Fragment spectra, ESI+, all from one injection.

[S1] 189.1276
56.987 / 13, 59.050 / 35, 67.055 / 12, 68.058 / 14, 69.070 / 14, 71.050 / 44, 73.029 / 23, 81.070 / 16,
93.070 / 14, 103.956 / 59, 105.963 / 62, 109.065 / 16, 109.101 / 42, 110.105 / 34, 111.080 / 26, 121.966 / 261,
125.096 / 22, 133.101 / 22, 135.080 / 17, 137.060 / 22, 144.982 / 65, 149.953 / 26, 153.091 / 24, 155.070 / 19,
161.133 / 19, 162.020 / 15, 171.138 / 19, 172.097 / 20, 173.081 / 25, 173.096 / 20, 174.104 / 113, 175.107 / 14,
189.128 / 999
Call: Composition C13H17O+; not identified further. A better scan would help confirm this. It comes off at 4.3 min.

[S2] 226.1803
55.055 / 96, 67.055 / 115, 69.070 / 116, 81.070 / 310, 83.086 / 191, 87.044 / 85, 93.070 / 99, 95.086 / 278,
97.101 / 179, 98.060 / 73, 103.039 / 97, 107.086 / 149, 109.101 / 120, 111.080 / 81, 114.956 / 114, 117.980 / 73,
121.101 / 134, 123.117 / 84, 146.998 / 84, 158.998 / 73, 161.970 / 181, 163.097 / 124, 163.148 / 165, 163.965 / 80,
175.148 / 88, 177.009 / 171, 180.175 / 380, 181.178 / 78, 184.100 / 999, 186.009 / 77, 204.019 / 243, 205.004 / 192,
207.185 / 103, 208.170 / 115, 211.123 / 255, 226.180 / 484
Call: Composition C13H24NO2+; not identified further. It comes off at 8.1 min.

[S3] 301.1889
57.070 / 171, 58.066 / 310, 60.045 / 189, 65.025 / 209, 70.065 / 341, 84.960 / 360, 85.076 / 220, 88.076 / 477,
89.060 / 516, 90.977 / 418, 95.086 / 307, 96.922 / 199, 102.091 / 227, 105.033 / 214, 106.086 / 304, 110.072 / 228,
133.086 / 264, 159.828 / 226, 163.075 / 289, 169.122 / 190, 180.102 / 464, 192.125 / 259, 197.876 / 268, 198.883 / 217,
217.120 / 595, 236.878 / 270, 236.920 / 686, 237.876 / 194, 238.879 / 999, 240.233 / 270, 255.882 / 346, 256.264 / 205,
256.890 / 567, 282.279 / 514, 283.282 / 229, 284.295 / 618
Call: Small ions: 169.122 C10H17O2+, 110.072 C5H8N3+, 106.086 C4H12NO2+, 102.091 C5H12NO+, 95.086 C7H11+, 89.060 C4H9O2+, 88.076 C4H10NO+, 85.076 C4H9N2+, 70.065 C4H8N+, 60.045 C2H6NO+, 58.066 C3H8N+, 57.070 C4H9+. Often a marker: 110.072 (histidine immonium), 89.060 (polyethylene glycol unit), 70.065 (proline immonium); isomers are possible. It comes off at 8.2 min.

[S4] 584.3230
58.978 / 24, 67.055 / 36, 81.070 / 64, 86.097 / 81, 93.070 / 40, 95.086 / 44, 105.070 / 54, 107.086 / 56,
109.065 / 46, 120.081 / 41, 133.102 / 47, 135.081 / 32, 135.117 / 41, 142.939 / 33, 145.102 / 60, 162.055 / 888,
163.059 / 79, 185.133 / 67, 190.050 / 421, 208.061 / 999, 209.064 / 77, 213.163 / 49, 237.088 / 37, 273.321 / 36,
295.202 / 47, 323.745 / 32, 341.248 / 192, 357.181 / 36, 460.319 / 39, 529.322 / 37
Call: Small ions: 145.102 C11H13+, 107.086 C8H11+, 105.070 C8H9+, 86.097 C5H12N+, 81.070 C6H9+. It comes off at 4.4 min.

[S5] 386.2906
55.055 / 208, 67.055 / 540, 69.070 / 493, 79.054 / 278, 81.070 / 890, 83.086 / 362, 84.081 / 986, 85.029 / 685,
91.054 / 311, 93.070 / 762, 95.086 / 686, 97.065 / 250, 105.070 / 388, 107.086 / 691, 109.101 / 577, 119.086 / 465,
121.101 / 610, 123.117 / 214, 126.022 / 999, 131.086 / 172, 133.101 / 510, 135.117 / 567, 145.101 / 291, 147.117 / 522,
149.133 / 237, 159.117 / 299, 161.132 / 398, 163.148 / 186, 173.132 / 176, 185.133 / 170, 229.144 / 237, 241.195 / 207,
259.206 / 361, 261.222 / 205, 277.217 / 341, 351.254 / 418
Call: Composition C21H40NO5+; not identified further. Class: Fatty Acyls. Estimated probability 0.99. It comes off at 5.0 min.
Fragment ions: 55.055: C4H7+; 67.055: C5H7+; 69.070: C5H9+; 79.054: C6H7+; 81.070: C6H9+; 83.086: C6H11+; 85.029: C4H5O2+; 91.054: C7H7+; 93.070: C7H9+; 95.086: C7H11+; 97.065: C6H9O+; 105.070: C8H9+; 107.086: C8H11+; 109.101: C8H13+; 119.086: C9H11+; 123.117: C9H15+; 131.086: C10H11+; 133.101: C10H13+; 135.117: C10H15+; 145.101: C11H13+; 147.117: C11H15+; 149.133: C11H17+; 159.117: C12H15+; 161.132: C12H17+; 163.148: C12H19+; 173.132: C13H17+; 185.133: C14H17+; 229.144: C12H21O4+; 241.195: C18H25+; 259.206: C18H27O+; 261.222: C18H29O+; 277.217: C18H29O2+; 351.254: C21H35O4+ (loss of H2O + NH3)

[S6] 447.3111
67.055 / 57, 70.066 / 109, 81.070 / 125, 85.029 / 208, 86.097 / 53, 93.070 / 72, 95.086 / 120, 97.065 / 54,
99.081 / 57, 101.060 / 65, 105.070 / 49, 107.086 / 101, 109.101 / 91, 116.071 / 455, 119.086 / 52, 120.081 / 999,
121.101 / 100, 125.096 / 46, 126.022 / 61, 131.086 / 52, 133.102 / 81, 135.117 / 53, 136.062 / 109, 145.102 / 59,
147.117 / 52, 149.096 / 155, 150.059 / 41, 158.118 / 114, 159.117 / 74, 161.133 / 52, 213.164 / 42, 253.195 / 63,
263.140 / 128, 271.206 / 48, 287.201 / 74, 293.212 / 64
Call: Small ions: 161.133 C12H17+, 159.117 C12H15+, 158.118 C8H16NO2+, 149.096 C10H13O+, 147.117 C11H15+, 145.102 C11H13+, 136.062 C5H6N5+, 135.117 C10H15+, 133.102 C10H13+, 131.086 C10H11+, 120.081 C8H10N+, 119.086 C9H11+, 116.071 C5H10NO2+, 109.101 C8H13+, 107.086 C8H11+, 101.060 C5H9O2+, 99.081 C6H11O+, 97.065 C6H9O+, 95.086 C7H11+, 93.070 C7H9+, 86.097 C5H12N+, 85.029 C4H5O2+, 81.070 C6H9+, 70.066 C4H8N+, 67.055 C5H7+. Often a marker: 120.081 (phenylalanine immonium); isomers are possible. It comes off at 3.3 min.

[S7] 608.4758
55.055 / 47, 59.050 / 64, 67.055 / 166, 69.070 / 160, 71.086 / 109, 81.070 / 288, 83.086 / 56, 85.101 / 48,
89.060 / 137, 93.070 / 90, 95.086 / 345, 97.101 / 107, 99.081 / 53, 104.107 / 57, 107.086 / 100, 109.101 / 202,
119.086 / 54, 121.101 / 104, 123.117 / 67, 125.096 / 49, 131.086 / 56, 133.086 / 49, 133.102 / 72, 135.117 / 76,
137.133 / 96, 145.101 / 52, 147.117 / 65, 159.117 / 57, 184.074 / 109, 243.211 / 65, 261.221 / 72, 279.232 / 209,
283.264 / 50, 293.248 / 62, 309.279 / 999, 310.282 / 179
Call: Small ions: 159.117 C12H15+, 147.117 C11H15+, 145.101 C11H13+, 137.133 C10H17+, 135.117 C10H15+, 133.102 C10H13+, 131.086 C10H11+, 123.117 C9H15+, 119.086 C9H11+, 109.101 C8H13+, 107.086 C8H11+, 104.107 C5H14NO+, 99.081 C6H11O+, 97.101 C7H13+, 95.086 C7H11+, 93.070 C7H9+, 89.060 C4H9O2+, 83.086 C6H11+, 81.070 C6H9+, 71.086 C5H11+, 69.070 C5H9+, 67.055 C5H7+, 59.050 C3H7O+. It comes off at 6.9 min.

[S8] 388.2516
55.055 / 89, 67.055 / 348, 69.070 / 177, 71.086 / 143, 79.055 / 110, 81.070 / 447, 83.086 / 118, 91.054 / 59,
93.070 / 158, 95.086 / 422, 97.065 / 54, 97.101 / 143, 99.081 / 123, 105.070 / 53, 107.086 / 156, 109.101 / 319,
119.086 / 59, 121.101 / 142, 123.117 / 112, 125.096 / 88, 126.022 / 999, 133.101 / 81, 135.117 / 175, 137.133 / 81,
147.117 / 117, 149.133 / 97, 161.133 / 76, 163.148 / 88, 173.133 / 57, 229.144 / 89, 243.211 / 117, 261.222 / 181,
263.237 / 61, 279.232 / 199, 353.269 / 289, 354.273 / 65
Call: Probably FA 18:2 amide of taurine, C20H37NO4S, as [M+H]+. Estimated probability 0.77. It comes off at 5.3 min.
Fragment ions: 55.055: C4H7+; 67.055: C5H7+; 69.070: C5H9+; 71.086: C5H11+; 79.055: C6H7+; 81.070: C6H9+; 83.086: C6H11+; 91.054: C7H7+; 93.070: C7H9+; 95.086: C7H11+; 97.065: C6H9O+; 97.101: C7H13+; 99.081: C6H11O+; 105.070: C8H9+; 107.086: C8H11+; 109.101: C8H13+; 119.086: C9H11+; 123.117: C9H15+; 125.096: C8H13O+; 126.022: C2H8NO3S+; 133.101: C10H13+; 135.117: C10H15+; 137.133: C10H17+; 147.117: C11H15+; 149.133: C11H17+; 161.133: C12H17+; 163.148: C12H19+; 173.133: C13H17+; 229.144: C12H21O4+; 243.211: C18H27+; 261.222: C18H29O+; 263.237: C18H31O+; 279.232: C18H31O2+

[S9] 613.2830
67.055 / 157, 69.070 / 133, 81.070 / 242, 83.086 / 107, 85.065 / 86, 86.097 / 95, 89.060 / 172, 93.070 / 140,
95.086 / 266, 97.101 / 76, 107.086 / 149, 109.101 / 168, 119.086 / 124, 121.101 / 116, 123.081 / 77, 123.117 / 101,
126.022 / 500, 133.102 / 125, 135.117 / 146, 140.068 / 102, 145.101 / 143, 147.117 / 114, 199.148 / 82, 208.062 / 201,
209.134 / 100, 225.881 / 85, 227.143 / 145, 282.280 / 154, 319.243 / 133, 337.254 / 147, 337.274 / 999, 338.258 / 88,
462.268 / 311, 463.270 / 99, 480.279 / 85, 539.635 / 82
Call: Ion formula probably C26H49N2O10S2+. Estimated probability 0.64. It comes off at 4.7 min.
Structure candidates for C26H45NO10S2 [M+NH4]+, most likely first: 3-Sulfocholyltaurine, CC(CCC(=O)NCCS(=O)(=O)O)C1CCC2C3C(O)CC4CC(OS(=O)(=O)O)CCC4(C)C3CC(O)C12C (0.32); none of these (0.68)
Fragment ions: 67.055: C5H7+; 69.070: C5H9+; 81.070: C6H9+; 83.086: C6H11+; 85.065: C5H9O+; 86.097: C5H12N+; 89.060: C4H9O2+; 93.070: C7H9+; 95.086: C7H11+; 97.101: C7H13+; 107.086: C8H11+; 109.101: C8H13+; 119.086: C9H11+; 123.081: C8H11O+; 123.117: C9H15+; 126.022: C2H8NO3S+; 133.102: C10H13+; 135.117: C10H15+; 145.101: C11H13+; 147.117: C11H15+; 199.148: C15H19+; 209.134: C16H17+; 227.143: C16H19O+; 282.280: C18H36NO+; 337.254: C24H33O+; 337.274: C21H37O3+

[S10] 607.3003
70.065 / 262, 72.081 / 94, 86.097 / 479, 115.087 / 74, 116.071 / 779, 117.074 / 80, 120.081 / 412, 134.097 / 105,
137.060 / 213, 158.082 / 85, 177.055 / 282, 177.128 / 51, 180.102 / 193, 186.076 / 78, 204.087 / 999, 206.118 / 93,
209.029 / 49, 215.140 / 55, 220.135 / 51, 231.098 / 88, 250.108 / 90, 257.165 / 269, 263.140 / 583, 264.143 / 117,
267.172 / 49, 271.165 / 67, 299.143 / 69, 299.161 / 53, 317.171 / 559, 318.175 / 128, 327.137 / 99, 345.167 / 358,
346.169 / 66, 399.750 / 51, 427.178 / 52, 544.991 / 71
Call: Small ions: 158.082 C7H12NO3+, 137.060 C8H9O2+, 134.097 C9H12N+, 120.081 C8H10N+, 116.071 C5H10NO2+, 115.087 C5H11N2O+, 86.097 C5H12N+, 72.081 C4H10N+, 70.065 C4H8N+. Often a marker: 120.081 (phenylalanine immonium), 86.097 (leucine or isoleucine immonium), 70.065 (proline immonium); isomers are possible. It comes off at 3.3 min.

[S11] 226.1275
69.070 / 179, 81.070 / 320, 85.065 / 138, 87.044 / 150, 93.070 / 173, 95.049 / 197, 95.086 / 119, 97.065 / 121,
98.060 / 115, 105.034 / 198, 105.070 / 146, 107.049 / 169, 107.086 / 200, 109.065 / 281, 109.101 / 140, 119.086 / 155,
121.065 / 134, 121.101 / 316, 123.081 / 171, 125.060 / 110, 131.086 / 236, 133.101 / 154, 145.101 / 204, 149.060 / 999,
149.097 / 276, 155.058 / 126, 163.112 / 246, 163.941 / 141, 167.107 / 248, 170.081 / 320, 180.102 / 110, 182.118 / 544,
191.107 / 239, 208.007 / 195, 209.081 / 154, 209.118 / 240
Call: Small ions: 163.112 C11H15O+, 149.097 C10H13O+, 133.101 C10H13+, 123.081 C8H11O+, 121.065 C8H9O+, 119.086 C9H11+, 109.101 C8H13+, 109.065 C7H9O+, 107.086 C8H11+, 107.049 C7H7O+, 105.070 C8H9+, 98.060 C5H8NO+, 97.065 C6H9O+, 95.086 C7H11+, 95.049 C6H7O+, 93.070 C7H9+, 85.065 C5H9O+, 81.070 C6H9+, 69.070 C5H9+. It comes off at 2.1 min.

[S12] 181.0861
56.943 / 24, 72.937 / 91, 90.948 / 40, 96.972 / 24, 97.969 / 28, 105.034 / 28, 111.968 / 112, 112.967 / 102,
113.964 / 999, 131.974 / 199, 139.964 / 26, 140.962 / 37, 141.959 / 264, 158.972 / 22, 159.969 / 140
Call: Ion formula probably C10H13O3+. Much of the strong signal is not assigned to this ion. It comes off at 9.9 min.

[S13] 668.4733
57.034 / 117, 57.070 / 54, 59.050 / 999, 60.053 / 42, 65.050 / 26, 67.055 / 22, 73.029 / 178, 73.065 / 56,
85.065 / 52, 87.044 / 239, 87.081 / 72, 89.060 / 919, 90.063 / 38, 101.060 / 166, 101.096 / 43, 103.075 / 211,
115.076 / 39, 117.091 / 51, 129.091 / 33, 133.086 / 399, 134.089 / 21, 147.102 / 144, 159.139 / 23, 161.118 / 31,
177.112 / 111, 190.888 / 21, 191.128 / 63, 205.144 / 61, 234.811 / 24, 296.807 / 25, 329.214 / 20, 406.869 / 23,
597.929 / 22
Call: Tentative formulas, best first: C37H66NO9+, score 0.70. Assuming C37H66NO9+: assigned ions: 205.144 C10H21O4+, 191.128 C9H19O4+, 147.102 C7H15O3+, 117.091 C6H13O2+, 103.075 C5H11O2+, 101.096 C6H13O+, 101.060 C5H9O2+, 87.081 C5H11O+, 87.044 C4H7O2+, 85.065 C5H9O+, 73.065 C4H9O+, 73.029 C3H5O2+, 59.050 C3H7O+, 57.070 C4H9+, 57.034 C3H5O+. It comes off at 8.1 min.

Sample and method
Source: Mus musculus
Mass spectrometer: Q Exactive
Method: C18 positive mode DDA Q Exactive
Material: feces
Study: Maternal Infant Mouse Antibiotics
